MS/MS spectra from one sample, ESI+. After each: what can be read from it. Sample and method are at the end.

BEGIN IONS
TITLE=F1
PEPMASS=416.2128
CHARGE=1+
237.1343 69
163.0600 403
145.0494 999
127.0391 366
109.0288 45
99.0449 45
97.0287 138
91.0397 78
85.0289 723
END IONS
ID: Tentatively CCCCOC1OC(CO)C(OC2OC(CO)C(O)C(O)C2O)C(O)C1O or a related isomer (C16H30O11, [M+NH4]+). Confidence 0.52. Eluted at 2.7 min.
Candidates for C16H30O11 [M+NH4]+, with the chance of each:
- CCCCOC1OC(CO)C(OC2OC(CO)C(O)C(O)C2O)C(O)C1O: 0.34
- other: 0.66
Peaks:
- 85.0289: C4H5O2+
- 91.0397: C3H7O3+
- 97.0287: C5H5O2+
- 99.0449: C5H7O2+
- 109.0288: C6H5O2+
- 145.0494: C6H9O4+
- 163.0600: C6H11O5+
- 237.1343: C10H21O6+ loss of C6H13NO5

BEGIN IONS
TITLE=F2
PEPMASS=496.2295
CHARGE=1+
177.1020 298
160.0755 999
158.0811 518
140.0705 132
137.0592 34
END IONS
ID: Formula candidates: C24H38N3O4S2+ 0.09. Eluted at 2.3 min.

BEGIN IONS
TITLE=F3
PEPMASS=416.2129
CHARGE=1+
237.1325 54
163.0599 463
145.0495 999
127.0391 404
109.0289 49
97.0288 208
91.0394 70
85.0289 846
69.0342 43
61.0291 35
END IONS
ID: Tentatively CCCCOC1OC(CO)C(OC2OC(CO)C(O)C(O)C2O)C(O)C1O or a related isomer (C16H30O11, [M+NH4]+). Confidence 0.52. Eluted at 2.7 min.
Candidates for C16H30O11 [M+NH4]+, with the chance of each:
- CCCCOC1OC(CO)C(OC2OC(CO)C(O)C(O)C2O)C(O)C1O: 0.34
- other: 0.66
Peaks:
- 69.0342: C4H5O+
- 85.0289: C4H5O2+
- 91.0394: C3H7O3+
- 97.0288: C5H5O2+
- 109.0289: C6H5O2+
- 145.0495: C6H9O4+
- 163.0599: C6H11O5+
- 237.1325: C10H21O6+ loss of C6H13NO5

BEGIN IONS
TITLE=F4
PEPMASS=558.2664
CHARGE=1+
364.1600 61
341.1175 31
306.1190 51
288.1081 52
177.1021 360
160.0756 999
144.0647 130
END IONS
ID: Ion formula probably C30H40NO9+. A better scan would help confirm this. Confidence 0.86. Eluted at 2.3 min.
Peaks:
- 160.0756: C10H10NO+
- 288.1081: C12H18NO7+
- 306.1190: C12H20NO8+
- 364.1600: C15H26NO9+ loss of C15H14

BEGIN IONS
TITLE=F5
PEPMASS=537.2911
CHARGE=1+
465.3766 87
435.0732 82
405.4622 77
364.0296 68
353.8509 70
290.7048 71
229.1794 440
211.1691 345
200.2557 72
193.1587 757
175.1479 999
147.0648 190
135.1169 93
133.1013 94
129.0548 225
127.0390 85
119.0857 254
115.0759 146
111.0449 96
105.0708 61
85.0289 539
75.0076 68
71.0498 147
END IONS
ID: Likely formula C25H44O12 ([M+H]+, ion C25H45O12+). Confidence 0.87. Eluted at 3.0 min.
Peaks:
- 71.0498: C4H7O+
- 75.0076: C2H3O3+
- 85.0289: C4H5O2+
- 105.0708: C8H9+
- 111.0449: C6H7O2+
- 115.0759: C6H11O2+
- 119.0857: C9H11+
- 129.0548: C6H9O3+
- 133.1013: C10H13+
- 135.1169: C10H15+
- 147.0648: C6H11O4+
- 175.1479: C13H19+
- 193.1587: C13H21O+
- 211.1691: C13H23O2+
- 229.1794: C13H25O3+

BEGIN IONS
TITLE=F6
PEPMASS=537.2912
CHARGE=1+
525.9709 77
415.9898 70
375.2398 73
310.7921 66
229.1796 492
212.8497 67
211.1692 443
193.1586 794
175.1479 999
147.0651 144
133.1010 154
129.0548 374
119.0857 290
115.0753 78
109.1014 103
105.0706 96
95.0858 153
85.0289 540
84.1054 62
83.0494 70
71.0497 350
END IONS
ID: Likely formula C25H44O12 ([M+H]+, ion C25H45O12+). Confidence 0.88. Eluted at 3.1 min.
Peaks:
- 71.0497: C4H7O+
- 83.0494: C5H7O+
- 85.0289: C4H5O2+
- 95.0858: C7H11+
- 105.0706: C8H9+
- 109.1014: C8H13+
- 115.0753: C6H11O2+
- 119.0857: C9H11+
- 129.0548: C6H9O3+
- 133.1010: C10H13+
- 147.0651: C6H11O4+
- 175.1479: C13H19+
- 193.1586: C13H21O+
- 211.1692: C13H23O2+
- 229.1796: C13H25O3+
- 375.2398: C19H35O7+ loss of C6H10O5

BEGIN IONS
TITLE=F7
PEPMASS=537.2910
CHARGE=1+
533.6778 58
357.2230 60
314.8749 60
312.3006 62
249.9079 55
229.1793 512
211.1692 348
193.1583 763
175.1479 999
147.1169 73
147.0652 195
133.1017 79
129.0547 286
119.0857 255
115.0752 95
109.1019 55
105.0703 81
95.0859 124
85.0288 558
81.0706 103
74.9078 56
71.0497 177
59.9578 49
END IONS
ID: Likely formula C25H44O12 ([M+H]+, ion C25H45O12+). Confidence 0.87. Eluted at 2.1 min.
Peaks:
- 71.0497: C4H7O+
- 81.0706: C6H9+
- 85.0288: C4H5O2+
- 95.0859: C7H11+
- 105.0703: C8H9+
- 109.1019: C8H13+
- 115.0752: C6H11O2+
- 119.0857: C9H11+
- 129.0547: C6H9O3+
- 133.1017: C10H13+
- 147.0652: C6H11O4+
- 147.1169: C11H15+
- 175.1479: C13H19+
- 193.1583: C13H21O+
- 211.1692: C13H23O2+
- 229.1793: C13H25O3+

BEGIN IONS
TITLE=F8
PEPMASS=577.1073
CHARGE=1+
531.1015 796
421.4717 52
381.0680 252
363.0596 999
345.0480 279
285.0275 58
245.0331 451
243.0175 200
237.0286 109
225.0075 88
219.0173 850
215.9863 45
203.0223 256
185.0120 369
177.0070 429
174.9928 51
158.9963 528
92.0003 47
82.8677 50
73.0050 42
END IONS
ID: Neutral losses: CH2O2 to 531.1015. Formula candidates: C22H26ClN2O14+ 0.11. Eluted at 2.8 min.

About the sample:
Source: Chamaedorea metallica
Mass spectrometer: Orbitrap Fusion
Setting: botanical garden, adult live plants
Material: leaf
Data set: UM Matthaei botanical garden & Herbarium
